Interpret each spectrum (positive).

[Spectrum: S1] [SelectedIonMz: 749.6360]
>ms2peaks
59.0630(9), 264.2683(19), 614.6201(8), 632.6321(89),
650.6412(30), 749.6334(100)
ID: Ranked ion formulas (unconfirmed): C45H85N2O6+ (score 0.10, explains 90%). Observed at 9.0 min.

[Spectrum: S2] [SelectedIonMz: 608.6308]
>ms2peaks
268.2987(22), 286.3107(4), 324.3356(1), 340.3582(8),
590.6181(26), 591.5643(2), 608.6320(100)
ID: C40H82NO2+; most likely C40H81NO2 as [M+H]+. No structure assigned. Likely class: Fatty Acyls. Estimated probability 1.00. Observed at 9.0 min.
Ranked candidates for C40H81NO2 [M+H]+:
- N-[(2S,3R)-3-hydroxyoctadecan-2-yl]docosanamide, CCCCCCCCCCCCCCCCCCCCCC(=O)NC(C)C(O)CCCCCCCCCCCCCCC: 30%
- CCCCCCCCCCCCCCCCCCCCCC(=O)NC(CO)CCCCCCCCCCCCCCCC (in silico): 5%
- other: 65%
Fragment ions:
- 608.6320 = precursor
- 340.3582 = C22H46NO+
- 286.3107 = C18H40NO+
- 268.2987 = C18H38N+

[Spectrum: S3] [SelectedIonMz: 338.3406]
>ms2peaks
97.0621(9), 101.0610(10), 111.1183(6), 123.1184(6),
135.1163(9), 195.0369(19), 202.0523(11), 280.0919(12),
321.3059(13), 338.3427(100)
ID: Best ion formula, uncertain: C22H44NO+. Observed at 9.1 min.

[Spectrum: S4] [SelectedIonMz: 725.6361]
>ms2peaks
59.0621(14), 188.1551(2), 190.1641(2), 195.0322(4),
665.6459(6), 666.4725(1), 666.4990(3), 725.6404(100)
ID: Ion formula C43H85N2O6+; adduct and structure open. This ion alone may not settle the call. Observed at 9.3 min.

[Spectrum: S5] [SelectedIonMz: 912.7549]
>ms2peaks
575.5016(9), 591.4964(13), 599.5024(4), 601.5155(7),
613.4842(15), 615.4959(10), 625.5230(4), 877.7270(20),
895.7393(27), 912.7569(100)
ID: Precursor loses NH3 to 895.7393, H2O + NH3 to 877.7270. Observed at 9.3 min.

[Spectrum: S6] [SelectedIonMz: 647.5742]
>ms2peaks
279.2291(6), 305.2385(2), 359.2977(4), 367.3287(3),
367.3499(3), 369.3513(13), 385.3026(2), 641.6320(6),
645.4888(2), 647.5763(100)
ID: C45H75O2+; most likely C45H74O2 as [M+H]+. No structure assigned. Observed at 9.3 min.

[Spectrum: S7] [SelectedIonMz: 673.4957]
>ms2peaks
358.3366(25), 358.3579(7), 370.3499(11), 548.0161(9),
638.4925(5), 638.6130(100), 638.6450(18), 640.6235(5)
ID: Likely inorganic or metal-containing ion. This scan alone may not settle the call. Estimated probability 0.59. Observed at 9.3 min.

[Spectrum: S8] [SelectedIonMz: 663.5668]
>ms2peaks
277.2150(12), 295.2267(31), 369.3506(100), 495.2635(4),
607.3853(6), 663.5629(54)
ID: Ranked ion formulas (unconfirmed): C45H75O3+ (score 0.48, explains 70%); C40H75N2O5+ (score 0.10, explains 73%). Observed at 9.5 min.

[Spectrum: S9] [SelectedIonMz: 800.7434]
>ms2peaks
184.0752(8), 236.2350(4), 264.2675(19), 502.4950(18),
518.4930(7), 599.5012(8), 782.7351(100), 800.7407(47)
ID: C52H98NO4+; most likely C52H97NO4 as [M+H]+. No structure assigned. Estimated probability 0.89. Observed at 9.5 min.
Ranked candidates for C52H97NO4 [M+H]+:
- CCCCCC=CCC=CCCCCCCCC(=O)OCC(NC(=O)CCCCCCCCCCCCCCC)C(O)C=CCCCCCCCCCCCCC (in silico): 18%
- other: 82%
Fragment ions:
- 782.7351 = C52H96NO3+ (H2O lost)
- 518.4930 = C34H64NO2+
- 264.2675 = C18H34N+
- 184.0752 = C12H10NO+

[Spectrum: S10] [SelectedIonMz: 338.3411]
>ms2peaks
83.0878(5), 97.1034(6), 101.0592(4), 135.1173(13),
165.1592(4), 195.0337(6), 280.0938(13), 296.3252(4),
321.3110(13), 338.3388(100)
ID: Small ions: 135.1173 C10H15+. Observed at 9.6 min.

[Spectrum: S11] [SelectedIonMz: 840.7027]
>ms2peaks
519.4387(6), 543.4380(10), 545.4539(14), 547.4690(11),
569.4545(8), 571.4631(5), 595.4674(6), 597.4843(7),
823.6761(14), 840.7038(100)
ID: Ion formula C53H94NO6+; adduct and structure open. Likely class: Glycerolipids. Estimated probability 0.95. Observed at 9.6 min.
Fragment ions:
- 840.7038 = precursor
- 569.4545 = C37H61O4+
- 547.4690 = C35H63O4+
- 545.4539 = C35H61O4+
- 543.4380 = C35H59O4+
- 519.4387 = C33H59O4+

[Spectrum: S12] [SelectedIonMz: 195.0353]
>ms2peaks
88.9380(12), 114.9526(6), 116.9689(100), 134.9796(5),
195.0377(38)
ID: Likely inorganic or metal-containing ion. Estimated probability 0.80. Observed at 9.7 min.

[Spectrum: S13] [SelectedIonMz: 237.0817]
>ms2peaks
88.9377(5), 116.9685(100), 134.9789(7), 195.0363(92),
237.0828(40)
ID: Probably not a sample metabolite as such: calcium adduct ion, CaC8H21O3S+. Estimated probability 0.93. Observed at 9.7 min.

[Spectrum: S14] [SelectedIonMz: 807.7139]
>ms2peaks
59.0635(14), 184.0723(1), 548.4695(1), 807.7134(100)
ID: Best ion formula, uncertain: C49H95N2O6+. This ion alone may not settle the call. Observed at 9.8 min.

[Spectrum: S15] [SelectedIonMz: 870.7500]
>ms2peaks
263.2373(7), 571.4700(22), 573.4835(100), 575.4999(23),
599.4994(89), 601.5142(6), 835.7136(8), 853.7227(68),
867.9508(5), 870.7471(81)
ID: Ion formula C55H98NO6+; adduct and structure open. What was isolated is the M+2 isotope of that ion. Observed at 10.0 min.

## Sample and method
Species: Homo sapiens
Treatment: before aromatase inhibitor therapy
Method: positive mode
Clinical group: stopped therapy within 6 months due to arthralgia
Material: serum
Time: baseline
Study: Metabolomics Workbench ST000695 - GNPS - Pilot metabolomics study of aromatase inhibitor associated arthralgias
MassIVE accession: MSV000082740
